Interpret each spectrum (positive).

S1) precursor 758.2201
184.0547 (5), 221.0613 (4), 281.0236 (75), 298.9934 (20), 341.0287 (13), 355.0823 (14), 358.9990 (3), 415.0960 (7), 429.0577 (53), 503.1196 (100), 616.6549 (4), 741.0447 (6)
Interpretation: Likely siloxane background ion. A better scan would help confirm this. (p = 0.93). Eluted at 1370 s.

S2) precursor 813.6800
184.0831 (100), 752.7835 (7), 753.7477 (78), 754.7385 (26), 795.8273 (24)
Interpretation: Tentative composition C47H94N2O6P+. A better scan would help confirm this. Much of the strong signal is not assigned to this ion. Eluted at 1417 s.

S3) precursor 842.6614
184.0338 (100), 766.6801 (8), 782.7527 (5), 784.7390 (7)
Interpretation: Composition C48H93NO8P+; not identified further. A better scan would help confirm this. Eluted at 1412 s.

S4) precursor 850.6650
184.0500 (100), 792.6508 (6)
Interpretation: Tentatively the lipid PC 42:3 (C50H94NO8P, [M+H-H2O]+). A better scan would help confirm this. (p = 0.67). Eluted at 1376 s.

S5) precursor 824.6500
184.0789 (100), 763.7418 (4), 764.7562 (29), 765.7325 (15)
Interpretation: Tentative composition C48H91NO7P+. Much of the strong signal is not assigned to this ion. Eluted at 1380 s.

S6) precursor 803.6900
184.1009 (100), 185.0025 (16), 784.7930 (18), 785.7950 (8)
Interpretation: Tentative composition C46H94N2O6P+. The selected precursor is its M+2 isotope peak. (p = 0.56). Eluted at 1426 s.

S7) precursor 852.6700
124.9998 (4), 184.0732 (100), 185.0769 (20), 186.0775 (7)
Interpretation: Tentatively the lipid PC O-42:5 (C50H92NO7P, [M+H]+). The selected precursor is its M+2 isotope peak. (p = 0.69). Eluted at 1379 s.

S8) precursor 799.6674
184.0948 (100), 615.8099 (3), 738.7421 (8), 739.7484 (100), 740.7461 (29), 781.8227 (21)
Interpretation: Tentative composition C46H92N2O6P+. A better scan would help confirm this. Eluted at 1389 s.

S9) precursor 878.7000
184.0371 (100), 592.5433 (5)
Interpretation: C52H97NO7P+; most likely C52H96NO7P as [M+H]+. No structure assigned. A better scan would help confirm this. (p = 0.77). Eluted at 1434 s.
Peaks: 184.0371 = C4H11NO5P+

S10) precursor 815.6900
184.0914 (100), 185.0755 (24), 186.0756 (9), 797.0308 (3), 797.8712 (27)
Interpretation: Tentative composition C47H94N2O6P+. The selected precursor is its M+2 isotope peak. Eluted at 1409 s.

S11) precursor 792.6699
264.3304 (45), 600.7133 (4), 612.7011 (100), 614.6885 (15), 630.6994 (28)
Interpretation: Composition C48H90NO7+; not identified further. A better scan would help confirm this. Much of the strong signal is not assigned to this ion. Eluted at 1411 s.

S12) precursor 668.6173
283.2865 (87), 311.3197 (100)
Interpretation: Tentative composition C41H82NO5+. Eluted at 1431 s.

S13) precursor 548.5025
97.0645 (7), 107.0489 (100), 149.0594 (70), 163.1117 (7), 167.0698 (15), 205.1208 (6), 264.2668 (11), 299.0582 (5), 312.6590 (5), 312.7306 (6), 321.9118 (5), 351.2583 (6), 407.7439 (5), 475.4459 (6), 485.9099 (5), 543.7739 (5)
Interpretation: Likely Irganox 1076, CCCCCCCCCCCCCCCCCCOC(=O)CCc1cc(C(C)(C)C)c(O)c(C(C)(C)C)c1 or a close isomer (C35H62O3, [M+NH4]+). (p = 0.79). Eluted at 1409 s.
Peaks: 97.0645 = C6H9O+ | 107.0489 = C7H7O+ | 149.0594 = C9H9O2+ | 163.1117 = C11H15O+ | 167.0698 = C9H11O3+
Possible structures for C35H62O3 [M+NH4]+ (probability): Irganox 1076, CCCCCCCCCCCCCCCCCCOC(=O)CCc1cc(C(C)(C)C)c(O)c(C(C)(C)C)c1 0.79 | none of these 0.21

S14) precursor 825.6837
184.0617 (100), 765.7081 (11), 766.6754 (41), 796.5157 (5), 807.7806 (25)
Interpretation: Composition C48H94N2O6P+; not identified further. A better scan would help confirm this. Eluted at 1370 s.

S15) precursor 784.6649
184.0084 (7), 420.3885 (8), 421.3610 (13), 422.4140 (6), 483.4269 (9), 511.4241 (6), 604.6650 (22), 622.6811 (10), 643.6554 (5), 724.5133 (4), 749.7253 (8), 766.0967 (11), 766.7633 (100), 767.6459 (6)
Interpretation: Composition C46H90NO8+; not identified further. A better scan would help confirm this. Much of the strong signal is not assigned to this ion. Eluted at 1416 s.

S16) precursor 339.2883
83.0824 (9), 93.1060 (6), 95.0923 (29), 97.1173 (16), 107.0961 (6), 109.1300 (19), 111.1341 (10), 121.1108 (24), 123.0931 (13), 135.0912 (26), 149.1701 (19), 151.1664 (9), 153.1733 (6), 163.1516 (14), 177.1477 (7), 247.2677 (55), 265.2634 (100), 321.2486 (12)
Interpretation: Composition C21H39O3+; not identified further. A better scan would help confirm this. Eluted at 1407 s.

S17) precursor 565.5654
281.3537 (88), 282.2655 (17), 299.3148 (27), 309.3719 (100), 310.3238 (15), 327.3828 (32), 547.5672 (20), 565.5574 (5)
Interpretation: Composition C36H73N2O2+; not identified further. A better scan would help confirm this. Much of the strong signal is not assigned to this ion. Eluted at 1374 s.

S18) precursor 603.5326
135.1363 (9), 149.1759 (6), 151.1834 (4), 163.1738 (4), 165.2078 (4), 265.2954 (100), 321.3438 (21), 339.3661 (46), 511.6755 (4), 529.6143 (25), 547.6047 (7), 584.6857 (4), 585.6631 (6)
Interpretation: Composition C39H71O4+; not identified further. A better scan would help confirm this. Eluted at 1405 s.

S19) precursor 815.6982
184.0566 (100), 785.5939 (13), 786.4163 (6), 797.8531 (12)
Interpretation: Tentative composition C47H96N2O6P+. Much of the strong signal is not assigned to this ion. Eluted at 1426 s.

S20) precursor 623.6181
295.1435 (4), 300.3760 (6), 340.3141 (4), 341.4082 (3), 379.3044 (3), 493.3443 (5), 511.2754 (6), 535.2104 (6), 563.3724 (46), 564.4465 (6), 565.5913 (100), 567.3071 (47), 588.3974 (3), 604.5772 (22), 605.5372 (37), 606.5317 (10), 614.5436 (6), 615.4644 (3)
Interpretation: Likely inorganic or metal-containing ion. A better scan would help confirm this. (p = 0.78). Eluted at 1377 s.

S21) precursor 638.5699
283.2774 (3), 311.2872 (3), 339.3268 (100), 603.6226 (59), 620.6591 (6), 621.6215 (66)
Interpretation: Tentative composition C39H76NO5+. Eluted at 1405 s.

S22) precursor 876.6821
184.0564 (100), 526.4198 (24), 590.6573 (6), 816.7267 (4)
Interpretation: Tentative composition C52H95NO7P+. A better scan would help confirm this. Eluted at 1428 s.

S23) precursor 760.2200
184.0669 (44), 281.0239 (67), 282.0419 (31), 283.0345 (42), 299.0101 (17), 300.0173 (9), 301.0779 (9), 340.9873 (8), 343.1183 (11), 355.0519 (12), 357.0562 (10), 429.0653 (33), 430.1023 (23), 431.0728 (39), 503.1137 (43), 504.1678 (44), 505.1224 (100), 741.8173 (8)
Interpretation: Likely siloxane background ion. A better scan would help confirm this. (p = 0.93). Eluted at 1371 s.

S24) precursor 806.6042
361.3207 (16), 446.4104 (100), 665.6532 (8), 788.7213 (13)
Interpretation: Composition C47H85NO7P+; not identified further. A better scan would help confirm this. (p = 0.95). Eluted at 1386 s.

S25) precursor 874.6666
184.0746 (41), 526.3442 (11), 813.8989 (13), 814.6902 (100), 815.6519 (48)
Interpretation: Tentative composition C52H93NO7P+. Eluted at 1379 s.

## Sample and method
Source: Homo sapiens
Instrument: LTQ Velos ETD
Preparation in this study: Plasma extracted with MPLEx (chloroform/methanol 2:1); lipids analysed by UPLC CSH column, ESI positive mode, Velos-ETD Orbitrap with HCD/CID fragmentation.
Material: blood plasma
Method: LC-MS/MS lipidomics, positive mode
Project: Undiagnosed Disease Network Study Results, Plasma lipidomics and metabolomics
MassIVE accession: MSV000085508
